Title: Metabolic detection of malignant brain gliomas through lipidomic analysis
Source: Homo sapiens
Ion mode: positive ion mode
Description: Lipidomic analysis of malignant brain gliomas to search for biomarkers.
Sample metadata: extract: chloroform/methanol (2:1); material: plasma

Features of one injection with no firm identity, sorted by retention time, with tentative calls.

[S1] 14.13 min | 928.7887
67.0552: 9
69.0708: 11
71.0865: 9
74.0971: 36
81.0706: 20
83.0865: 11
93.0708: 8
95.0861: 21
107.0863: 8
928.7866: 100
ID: Small ions: 107.0863 C8H11+, 95.0861 C7H11+, 93.0708 C7H9+, 83.0865 C6H11+, 81.0706 C6H9+, 74.0971 C4H12N+, 71.0865 C5H11+, 69.0708 C5H9+, 67.0552 C5H7+.

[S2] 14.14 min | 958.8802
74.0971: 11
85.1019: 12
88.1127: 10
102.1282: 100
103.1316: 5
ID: Composition C61H116NO6+; not identified further. Likely class: Glycerolipids. A better scan would help confirm this. (p = 0.97).
Assigned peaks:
- 85.1019 C6H13+

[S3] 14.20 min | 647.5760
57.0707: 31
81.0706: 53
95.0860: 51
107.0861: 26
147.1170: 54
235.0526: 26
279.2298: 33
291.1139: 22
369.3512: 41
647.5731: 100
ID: Small ions: 147.1170 C11H15+, 107.0861 C8H11+, 95.0860 C7H11+, 81.0706 C6H9+, 57.0707 C4H9+.

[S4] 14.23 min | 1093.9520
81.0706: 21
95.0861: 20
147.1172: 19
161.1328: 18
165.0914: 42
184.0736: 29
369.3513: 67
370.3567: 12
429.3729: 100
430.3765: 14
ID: Small ions: 161.1328 C12H17+, 147.1172 C11H15+, 95.0861 C7H11+, 81.0706 C6H9+.

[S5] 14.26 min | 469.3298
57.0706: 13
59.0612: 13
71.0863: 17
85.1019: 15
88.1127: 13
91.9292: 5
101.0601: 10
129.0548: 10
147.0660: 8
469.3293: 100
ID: Best ion formula, uncertain: C28H46NaO4+. Another ion of the same compound would help confirm this. (p = 0.66).
Assigned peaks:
- 57.0706 C4H9+
- 71.0863 C5H11+
- 85.1019 C6H13+
- 101.0601 C5H9O2+
- 129.0548 C6H9O3+
- 147.0660 C6H11O4+
- 469.3293 C28H46NaO4+ precursor

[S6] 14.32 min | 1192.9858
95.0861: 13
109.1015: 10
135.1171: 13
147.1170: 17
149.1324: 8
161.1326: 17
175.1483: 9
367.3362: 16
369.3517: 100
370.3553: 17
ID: Small ions: 147.1170 C11H15+, 135.1171 C10H15+, 109.1015 C8H13+, 95.0861 C7H11+.

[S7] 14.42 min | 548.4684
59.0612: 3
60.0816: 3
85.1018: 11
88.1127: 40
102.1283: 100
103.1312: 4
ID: Small ions: 102.1283 C6H16N+, 88.1127 C5H14N+, 85.1018 C6H13+. Formula candidates: C34H62NO4+ 0.79.

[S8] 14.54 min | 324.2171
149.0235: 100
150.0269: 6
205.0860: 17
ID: Tentatively 2-O-(3-methylbutyl) 1-O-pentyl benzene-1,2-dicarboxylate, CCCCCOC(=O)c1ccccc1C(=O)OCCC(C)C or a related isomer (C18H26O4, [M+NH4]+). Likely class: Benzene and substituted derivatives. (p = 0.51).
Assigned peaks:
- 149.0235 C8H5O3+
